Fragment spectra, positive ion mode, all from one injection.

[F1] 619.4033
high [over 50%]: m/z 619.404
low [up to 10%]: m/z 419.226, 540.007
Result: Ion formula probably C30H60NaO11+. This scan alone may not settle the call. Observed at 7.0 min.

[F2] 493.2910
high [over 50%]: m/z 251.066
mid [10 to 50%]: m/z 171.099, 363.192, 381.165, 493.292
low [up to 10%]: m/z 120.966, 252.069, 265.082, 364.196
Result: C22H47NaO8P+; most likely C22H47O8P as [M+Na]+. No structure assigned. Estimated probability 0.82. Observed at 7.0 min.
Fragment ions: 171.099 = C7H16NaO3+; 251.066 = C7H17NaO6P+; 381.165 = C14H31NaO8P+ (loss of C8H16); 493.292 = precursor

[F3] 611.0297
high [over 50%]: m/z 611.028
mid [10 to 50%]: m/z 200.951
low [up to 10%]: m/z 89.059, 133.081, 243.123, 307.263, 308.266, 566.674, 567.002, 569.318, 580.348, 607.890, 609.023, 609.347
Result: Reads as inorganic or metal-containing ion. This scan alone may not settle the call. Estimated probability 0.78. Observed at 7.5 min.

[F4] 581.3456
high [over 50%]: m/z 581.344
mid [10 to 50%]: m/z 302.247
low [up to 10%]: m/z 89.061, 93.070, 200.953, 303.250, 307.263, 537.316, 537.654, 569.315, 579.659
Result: Ion formula probably C33H50NaO7+. This scan alone may not settle the call. Observed at 7.5 min.

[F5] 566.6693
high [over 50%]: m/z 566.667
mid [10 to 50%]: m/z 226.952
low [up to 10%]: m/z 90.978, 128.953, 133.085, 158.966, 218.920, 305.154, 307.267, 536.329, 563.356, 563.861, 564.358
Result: Reads as inorganic or metal-containing ion. This scan alone may not settle the call. Estimated probability 0.77. Observed at 7.5 min.

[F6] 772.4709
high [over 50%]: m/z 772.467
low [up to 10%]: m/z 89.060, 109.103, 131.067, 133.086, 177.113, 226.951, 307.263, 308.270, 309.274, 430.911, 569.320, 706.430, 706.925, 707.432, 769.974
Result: Low-mass fragments fit 133.086 C6H13O3+, 89.060 C4H9O2+. Often a marker: 133.086 (polyethylene glycol unit), 89.060 (polyethylene glycol unit); isomers are possible. No confident formula. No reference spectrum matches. Observed at 7.5 min.

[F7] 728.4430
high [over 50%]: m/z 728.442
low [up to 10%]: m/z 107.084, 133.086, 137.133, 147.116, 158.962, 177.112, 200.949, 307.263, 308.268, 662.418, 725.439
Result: Low-mass fragments fit 137.133 C10H17+, 133.086 C6H13O3+. Often a marker: 133.086 (polyethylene glycol unit); isomers are possible. No confident formula. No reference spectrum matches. Observed at 7.5 min.

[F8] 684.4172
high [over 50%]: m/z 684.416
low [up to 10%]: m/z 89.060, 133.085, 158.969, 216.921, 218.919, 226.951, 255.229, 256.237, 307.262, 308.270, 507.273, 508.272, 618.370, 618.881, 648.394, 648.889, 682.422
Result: Precursor loses 2 H2O to 648.394. Low-mass fragments fit 89.060 C4H9O2+. Often a marker: 89.060 (polyethylene glycol unit); isomers are possible. No confident formula. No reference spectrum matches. Observed at 7.6 min.

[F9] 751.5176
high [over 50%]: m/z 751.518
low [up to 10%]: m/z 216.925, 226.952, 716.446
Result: Composition C37H76NaO13+; not identified further. Another ion of the same compound would help confirm this. Observed at 7.7 min.

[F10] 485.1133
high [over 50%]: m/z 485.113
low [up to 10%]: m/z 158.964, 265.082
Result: Ion formula probably C23H21F3N2NaO3S+. Another ion of the same compound would help confirm this. Estimated probability 0.83. Observed at 7.7 min.
Fragment ions: 158.964 = C2HFN2NaO2S+; 485.113 = precursor

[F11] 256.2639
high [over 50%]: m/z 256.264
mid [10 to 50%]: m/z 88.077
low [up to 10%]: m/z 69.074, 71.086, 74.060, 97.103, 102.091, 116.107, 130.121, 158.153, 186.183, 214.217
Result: Composition C16H34NO+; not identified further. This scan alone may not settle the call. Observed at 7.8 min.

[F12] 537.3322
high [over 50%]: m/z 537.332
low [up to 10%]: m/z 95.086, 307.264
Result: Ion formula probably C32H45N2O5+. Estimated probability 0.54. Observed at 7.9 min.
Fragment ions: 95.086 = C7H11+; 307.264 = C20H35O2+; 537.332 = precursor

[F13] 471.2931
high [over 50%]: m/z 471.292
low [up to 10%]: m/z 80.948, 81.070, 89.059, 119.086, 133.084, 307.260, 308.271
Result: Ion formula probably C25H43O8+. This scan alone may not settle the call. Observed at 7.9 min.

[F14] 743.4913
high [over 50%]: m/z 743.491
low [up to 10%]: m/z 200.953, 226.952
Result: Composition C38H72NaO12+; not identified further. Another ion of the same compound would help confirm this. Observed at 8.0 min.

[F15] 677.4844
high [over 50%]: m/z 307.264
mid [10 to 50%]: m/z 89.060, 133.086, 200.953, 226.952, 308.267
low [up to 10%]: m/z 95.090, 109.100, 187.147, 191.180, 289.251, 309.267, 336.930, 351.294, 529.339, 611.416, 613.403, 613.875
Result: Low-mass fragments fit 133.086 C6H13O3+, 109.100 C8H13+, 89.060 C4H9O2+. Often a marker: 89.060 (polyethylene glycol unit); isomers are possible. No confident formula. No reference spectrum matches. Observed at 8.0 min.

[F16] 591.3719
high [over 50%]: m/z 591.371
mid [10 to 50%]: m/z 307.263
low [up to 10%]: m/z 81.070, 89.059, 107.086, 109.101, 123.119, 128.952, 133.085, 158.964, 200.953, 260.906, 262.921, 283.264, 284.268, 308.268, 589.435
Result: Low-mass fragments fit 109.101 C8H13+, 107.086 C8H11+, 89.059 C4H9O2+. No confident formula. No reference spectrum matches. Observed at 8.0 min.

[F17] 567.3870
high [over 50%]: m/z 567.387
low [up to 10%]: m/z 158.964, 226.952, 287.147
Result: C30H56NaO8+; most likely C30H56O8 as [M+Na]+. No structure assigned. Observed at 8.1 min.

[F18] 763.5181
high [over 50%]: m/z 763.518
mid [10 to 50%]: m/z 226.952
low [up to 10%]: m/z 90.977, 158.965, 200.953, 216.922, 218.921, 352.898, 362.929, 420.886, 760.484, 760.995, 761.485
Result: Ion formula probably C38H76NaO13+. This scan alone may not settle the call. Observed at 8.2 min.

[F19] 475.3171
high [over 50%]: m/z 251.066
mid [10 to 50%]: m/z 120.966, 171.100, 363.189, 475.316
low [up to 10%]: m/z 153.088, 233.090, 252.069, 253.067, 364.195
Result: C23H49NaO6P+; most likely C23H49O6P as [M+Na]+. No structure assigned. Estimated probability 0.79. Observed at 8.5 min.
Fragment ions: 153.088 = C7H14NaO2+; 171.100 = C7H16NaO3+; 251.066 = C7H17NaO6P+; 363.189 = C15H33NaO6P+ (loss of C8H16); 475.316 = precursor

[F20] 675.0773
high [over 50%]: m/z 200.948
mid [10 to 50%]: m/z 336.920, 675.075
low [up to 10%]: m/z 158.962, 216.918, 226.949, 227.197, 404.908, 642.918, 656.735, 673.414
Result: Reads as inorganic or metal-containing ion. Estimated probability 0.80. Observed at 9.3 min.

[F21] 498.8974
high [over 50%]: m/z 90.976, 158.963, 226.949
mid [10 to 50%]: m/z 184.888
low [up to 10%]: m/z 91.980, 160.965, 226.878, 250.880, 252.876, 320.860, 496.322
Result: Likely salt cluster ion: C7H3O10F6Na6+. Estimated probability 0.96. Observed at 9.8 min.

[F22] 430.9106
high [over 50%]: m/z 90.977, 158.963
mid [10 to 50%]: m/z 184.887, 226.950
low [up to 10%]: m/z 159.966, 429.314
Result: Reads as inorganic or metal-containing ion. Estimated probability 0.80. Observed at 9.9 min.

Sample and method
Source given for the study: Marine Sediment
Mass spectrometer: impact
Material: marine reef sediment
Extract: 50% methanol
Method: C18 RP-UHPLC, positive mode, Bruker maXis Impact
Title: SEED Sediment Samples Dec 2018
Tags: Marine Sediment, Reef, Soil
Accession: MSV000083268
